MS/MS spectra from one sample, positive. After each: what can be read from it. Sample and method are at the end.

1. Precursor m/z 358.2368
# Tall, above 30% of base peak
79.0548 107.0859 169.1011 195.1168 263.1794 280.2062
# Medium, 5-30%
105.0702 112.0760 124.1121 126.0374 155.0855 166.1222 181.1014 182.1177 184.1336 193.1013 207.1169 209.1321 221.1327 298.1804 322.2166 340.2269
Best ion formula, uncertain: C22H32NO3+. It comes off at 5.8 min.
Peak assignments: 79.0548: C6H7+; 105.0702: C8H9+; 107.0859: C8H11+; 112.0760: C6H10NO+; 124.1121: C8H14N+; 155.0855: C12H11+; 166.1222: C10H16NO+; 169.1011: C13H13+; 181.1014: C14H13+; 182.1177: C10H16NO2+; 184.1336: C10H18NO2+; 193.1013: C15H13+; 195.1168: C15H15+; 209.1321: C16H17+; 263.1794: C20H23+ loss of C2H9NO3; 280.2062: C20H26N+ loss of C2H6O3; 298.1804: C19H24NO2+ loss of C3H8O; 322.2166: C22H28NO+ loss of 2 H2O; 340.2269: C22H30NO2+ loss of H2O
Ranked candidates for C22H31NO3 [M+H]+: Songorine, C=C1C2CC3(C1O)C1CC4C5(C)CCC(O)C4(C1N(CC)C5)C3CC2=O (0.10); C=C1C2CCC3(C4CC5C6(C)CCCC5(C(O4)N4CCOC46)C3C2)C1O (0.03); other (0.87)

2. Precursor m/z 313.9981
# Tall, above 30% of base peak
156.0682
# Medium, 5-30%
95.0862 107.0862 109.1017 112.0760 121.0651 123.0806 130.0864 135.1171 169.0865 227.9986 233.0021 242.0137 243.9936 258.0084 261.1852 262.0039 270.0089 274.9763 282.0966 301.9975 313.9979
Losses from the precursor: CO2 to 270.0089. Fragments with one fitting formula: 109.1017 C8H13+, 107.0862 C8H11+, 95.0862 C7H11+. No confident formula. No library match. It comes off at 5.7 min.

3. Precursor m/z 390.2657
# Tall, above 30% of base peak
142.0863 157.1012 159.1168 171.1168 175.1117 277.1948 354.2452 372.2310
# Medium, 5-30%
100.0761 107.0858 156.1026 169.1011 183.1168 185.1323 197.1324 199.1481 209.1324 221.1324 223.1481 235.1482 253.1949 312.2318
Losses from the precursor: 2 H2O to 354.2452. Formula candidates: C23H36NO4+ 0.68. Assuming C23H36NO4+: assigned ions: 354.2452 C23H32NO2+, 312.2318 C21H30NO+, 277.1948 C21H25+, 253.1949 C19H25+, 209.1324 C16H17+, 199.1481 C15H19+, 197.1324 C15H17+, 185.1323 C14H17+, 183.1168 C14H15+, 175.1117 C12H15O+, 171.1168 C13H15+, 169.1011 C13H13+, 159.1168 C12H15+, 157.1012 C12H13+, 156.1026 C8H14NO2+, 142.0863 C7H12NO2+, 107.0858 C8H11+, 100.0761 C5H10NO+. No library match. It comes off at 5.8 min.

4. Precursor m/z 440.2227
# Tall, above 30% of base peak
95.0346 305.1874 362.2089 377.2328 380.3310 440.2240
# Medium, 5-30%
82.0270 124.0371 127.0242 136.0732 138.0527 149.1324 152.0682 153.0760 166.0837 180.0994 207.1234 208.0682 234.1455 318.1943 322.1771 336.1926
Fragments with one fitting formula: 149.1324 C11H17+, 95.0346 C3H3N4+. No confident formula. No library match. It comes off at 5.8 min.

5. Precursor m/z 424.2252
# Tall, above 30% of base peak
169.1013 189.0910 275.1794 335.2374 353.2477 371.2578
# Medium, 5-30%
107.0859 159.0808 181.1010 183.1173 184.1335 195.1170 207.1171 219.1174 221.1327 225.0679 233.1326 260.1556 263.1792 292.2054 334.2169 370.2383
Ion C24H35KNO3+, likely [M+K]+ of C24H35NO3; structure open. Another ion of the same compound would help confirm this. It comes off at 5.7 min.
Peak assignments: 107.0859: C8H11+; 159.0808: C11H11O+; 169.1013: C13H13+; 181.1010: C14H13+; 183.1173: C14H15+; 184.1335: C10H18NO2+; 189.0910: C12H13O2+; 195.1170: C15H15+; 207.1171: C16H15+; 219.1174: C17H15+; 221.1327: C17H17+; 225.0679: C13H14KO+; 233.1326: C18H17+; 335.2374: C24H31O+ loss of H4KNO2; 353.2477: C24H33O2+ loss of H2KNO; 370.2383: C23H32NO3+ loss of CH3K; 371.2578: C24H35O3+ loss of KN

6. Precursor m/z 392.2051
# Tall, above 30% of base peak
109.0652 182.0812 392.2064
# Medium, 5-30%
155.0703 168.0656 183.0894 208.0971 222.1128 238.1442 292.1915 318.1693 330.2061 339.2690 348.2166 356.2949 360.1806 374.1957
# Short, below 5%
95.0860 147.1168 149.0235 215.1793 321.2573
Losses from the precursor: H2O to 374.1957, CH4O to 360.1806, CO2 to 348.2166. Fragments with one fitting formula: 109.0652 C7H9O+. Formula candidates: C21H30NO6+ 0.48; C19H31NNaO6+ 0.12. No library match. It comes off at 5.8 min.

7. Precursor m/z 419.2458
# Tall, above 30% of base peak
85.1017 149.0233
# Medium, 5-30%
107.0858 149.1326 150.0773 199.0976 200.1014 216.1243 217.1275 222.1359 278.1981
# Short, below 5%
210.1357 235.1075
Fragments with one fitting formula: 149.1326 C11H17+, 107.0858 C8H11+, 85.1017 C6H13+. No confident formula. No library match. It comes off at 5.8 min.

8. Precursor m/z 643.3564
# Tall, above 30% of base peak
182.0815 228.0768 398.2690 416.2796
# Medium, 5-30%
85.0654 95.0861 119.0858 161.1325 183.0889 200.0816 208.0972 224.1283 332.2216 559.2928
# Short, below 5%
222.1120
Fragments with one fitting formula: 161.1325 C12H17+, 119.0858 C9H11+, 95.0861 C7H11+, 85.0654 C5H9O+. No confident formula. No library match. It comes off at 5.7 min.

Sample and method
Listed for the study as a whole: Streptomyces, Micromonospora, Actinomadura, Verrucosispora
Mass spectrometer: Q Exactive
Sample metadata: strain: PTE-034; material: bacterial culture crude extract; extract: ethyl acetate; method: Q Exactive, C18, positive mode; time: 7 days; medium: medium A1
Data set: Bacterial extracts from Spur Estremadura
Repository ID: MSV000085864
